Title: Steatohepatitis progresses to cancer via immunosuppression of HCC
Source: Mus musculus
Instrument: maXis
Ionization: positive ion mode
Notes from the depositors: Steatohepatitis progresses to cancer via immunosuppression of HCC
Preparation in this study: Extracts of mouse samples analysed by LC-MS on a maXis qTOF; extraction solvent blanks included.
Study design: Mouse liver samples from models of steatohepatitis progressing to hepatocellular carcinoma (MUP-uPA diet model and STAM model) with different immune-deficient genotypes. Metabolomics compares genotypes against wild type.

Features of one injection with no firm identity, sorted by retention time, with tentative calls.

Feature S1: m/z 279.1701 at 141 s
120.0793 999 C8H10N+
86.0974 207
116.0715 79
129.1039 77
104.0524 69
167.0926 69
121.0835 65
175.0906 65
265.1839 65
270.0636 56
260.1278 55
259.0849 54
191.1000 52
247.8712 52
-> Likely formula C15H22N2O3 ([M+H]+, ion C15H23N2O3+). Likely class: Carboxylic acids and derivatives.

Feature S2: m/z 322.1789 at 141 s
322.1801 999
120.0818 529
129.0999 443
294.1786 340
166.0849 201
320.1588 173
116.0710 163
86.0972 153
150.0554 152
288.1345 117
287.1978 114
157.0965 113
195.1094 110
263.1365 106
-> Best ion formula, uncertain: C21H24NO2+.

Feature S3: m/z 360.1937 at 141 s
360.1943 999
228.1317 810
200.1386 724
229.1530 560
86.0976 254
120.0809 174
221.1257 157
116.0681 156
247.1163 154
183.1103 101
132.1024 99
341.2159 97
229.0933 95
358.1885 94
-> Best ion formula, uncertain: C16H30N3O4S+. This scan alone may not settle the call.

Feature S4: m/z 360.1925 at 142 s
360.1927 999 C19H26N3O4+ (precursor)
200.1385 861 C9H18N3O2+
228.1313 770
229.1518 482
86.0971 298 C5H12N+
116.0713 290 C5H10NO2+
358.1767 210
155.1166 206 C8H15N2O+
358.2094 206
120.0816 156 C8H10N+
132.0999 141
136.0755 124 C8H10NO+
201.1029 117 C12H13N2O+
230.1571 117
-> Best ion formula, uncertain: C19H26N3O4+. This scan alone may not settle the call.
Ranked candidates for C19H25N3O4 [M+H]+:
Pro-Phe-Pro, O=C(NC(Cc1ccccc1)C(=O)N1CCCC1C(=O)O)C1CCCN1 0.28
other 0.72

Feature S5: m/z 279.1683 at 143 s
86.0972 999 C5H12N+
279.1709 860 C15H23N2O3+ (precursor)
232.0985 383
120.0804 368 C8H10N+
166.0469 181
166.0862 165 C9H12NO2+
87.1008 113
177.1044 109
165.0514 97
129.1055 90
145.1025 90
116.0725 88
261.1262 84
84.0844 79
-> Likely formula C15H22N2O3 ([M+H]+, ion C15H23N2O3+). Likely class: Carboxylic acids and derivatives.
Ranked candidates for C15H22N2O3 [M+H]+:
H-Leu-Phe-OH, CC(C)CC(N)C(=O)NC(Cc1ccccc1)C(=O)O 0.22
other 0.78

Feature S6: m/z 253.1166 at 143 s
225.1236 999 C11H17N2O3+ (loss of CO)
226.1238 117
169.0997 64
120.0809 63 C8H10N+
131.0849 59 C10H11+
84.0880 58
187.0796 55
211.1463 54
166.0882 51
235.1198 51
132.1031 49
235.1474 49
129.1044 48
239.9988 46
-> Best ion formula, uncertain: C12H17N2O4+.

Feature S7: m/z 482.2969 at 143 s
482.2950 999 C23H40N5O6+ (precursor)
339.2378 231 C17H31N4O3+
155.0789 196 C5H9N5O+•
116.0715 188 C5H10NO2+
480.2496 174
480.2731 168
367.2343 167 C18H31N4O4+
269.0584 140
120.0802 139 C8H10N+
480.1796 135
140.0684 114 C5H8N4O+•
129.1007 102
223.1513 102
213.1152 101 C14H15NO+•
-> Likely formula C23H39N5O6 ([M+H]+, ion C23H40N5O6+). This scan alone may not settle the call.

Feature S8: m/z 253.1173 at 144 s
225.1230 999 C11H17N2O3+ (loss of CO)
226.1249 140
253.1179 101 C12H17N2O4+ (precursor)
86.0964 88 C5H12N+
120.0822 58
240.1182 51
235.1333 47
91.0546 44 C7H7+
190.0943 44
234.0899 44
130.1232 42
99.0754 40
-> Likely formula C12H16N2O4 ([M+H]+, ion C12H17N2O4+).
Ranked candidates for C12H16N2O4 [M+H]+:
3,4-dimorpholin-4-ylcyclobut-3-ene-1,2-dione, O=c1c(N2CCOCC2)c(N2CCOCC2)c1=O 0.15
other 0.85
